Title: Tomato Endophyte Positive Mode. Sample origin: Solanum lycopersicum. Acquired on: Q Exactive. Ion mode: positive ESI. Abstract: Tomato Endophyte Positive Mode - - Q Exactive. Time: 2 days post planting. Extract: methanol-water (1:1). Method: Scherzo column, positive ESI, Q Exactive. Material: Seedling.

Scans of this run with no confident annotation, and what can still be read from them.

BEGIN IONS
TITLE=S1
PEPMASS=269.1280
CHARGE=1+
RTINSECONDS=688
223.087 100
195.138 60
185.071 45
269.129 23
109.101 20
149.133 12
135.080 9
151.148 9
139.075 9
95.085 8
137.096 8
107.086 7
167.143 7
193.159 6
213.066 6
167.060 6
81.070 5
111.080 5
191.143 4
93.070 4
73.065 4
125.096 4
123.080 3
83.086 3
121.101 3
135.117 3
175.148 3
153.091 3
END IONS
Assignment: Neutral losses: C2H6O to 223.087. Fragments with one fitting formula: 149.133 C11H17+, 137.096 C9H13O+, 135.080 C9H11O+, 109.101 C8H13+, 107.086 C8H11+, 95.085 C7H11+. Formula: undetermined. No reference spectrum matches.

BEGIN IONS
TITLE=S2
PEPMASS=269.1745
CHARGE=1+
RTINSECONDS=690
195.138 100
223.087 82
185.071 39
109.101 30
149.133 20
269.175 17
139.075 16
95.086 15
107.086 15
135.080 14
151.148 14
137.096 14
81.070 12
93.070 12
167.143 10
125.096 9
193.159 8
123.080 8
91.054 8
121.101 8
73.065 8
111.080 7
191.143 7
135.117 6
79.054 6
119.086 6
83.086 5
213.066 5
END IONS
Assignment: Likely formula C15H24O4 ([M+H]+, ion C15H25O4+). Estimated probability 0.87.
Peak formulas, by exact mass: m/z 73.065 C4H9O+ (C11H16O3 lost); m/z 79.054 C6H7+ (C9H18O4 lost); m/z 81.070 C6H9+ (C9H16O4 lost); m/z 83.086 C6H11+ (C9H14O4 lost); m/z 91.054 C7H7+ (C8H18O4 lost); m/z 93.070 C7H9+ (C8H16O4 lost); m/z 95.086 C7H11+ (C8H14O4 lost); m/z 107.086 C8H11+ (C7H14O4 lost); m/z 109.101 C8H13+ (C7H12O4 lost); m/z 111.080 C7H11O+ (C8H14O3 lost); m/z 119.086 C9H11+ (C6H14O4 lost); m/z 121.101 C9H13+ (C6H12O4 lost); m/z 123.080 C8H11O+ (C7H14O3 lost); m/z 125.096 C8H13O+ (C7H12O3 lost); m/z 135.080 C9H11O+ (C6H14O3 lost); m/z 135.117 C10H15+ (C5H10O4 lost); m/z 137.096 C9H13O+ (C6H12O3 lost); m/z 139.075 C8H11O2+ (C7H14O2 lost); m/z 149.133 C11H17+ (C4H8O4 lost); m/z 151.148 C11H19+ (C4H6O4 lost); m/z 167.143 C11H19O+ (C4H6O3 lost); m/z 191.143 C13H19O+ (C2H6O3 lost); m/z 193.159 C13H21O+ (C2H4O3 lost); m/z 195.138 C12H19O2+ (C3H6O2 lost); m/z 269.175 precursor

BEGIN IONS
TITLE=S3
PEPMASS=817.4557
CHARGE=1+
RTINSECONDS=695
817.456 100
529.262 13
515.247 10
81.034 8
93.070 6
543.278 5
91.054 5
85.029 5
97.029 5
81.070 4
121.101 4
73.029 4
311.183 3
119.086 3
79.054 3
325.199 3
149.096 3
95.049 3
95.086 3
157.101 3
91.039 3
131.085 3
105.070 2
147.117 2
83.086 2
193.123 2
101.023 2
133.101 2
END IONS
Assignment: Fragments with one fitting formula: 157.101 C12H13+, 149.096 C10H13O+, 147.117 C11H15+, 133.101 C10H13+, 131.085 C10H11+, 121.101 C9H13+, 119.086 C9H11+, 105.070 C8H9+, 101.023 C4H5O3+, 97.029 C5H5O2+, 95.086 C7H11+, 95.049 C6H7O+, 93.070 C7H9+, 91.054 C7H7+, 91.039 C3H7O3+, 85.029 C4H5O2+, 83.086 C6H11+, 81.070 C6H9+, 81.034 C5H5O+, 79.054 C6H7+, 73.029 C3H5O2+. Commonly read as 91.054 (benzyl or tropylium), though other structures fit. Formula: undetermined. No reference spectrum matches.
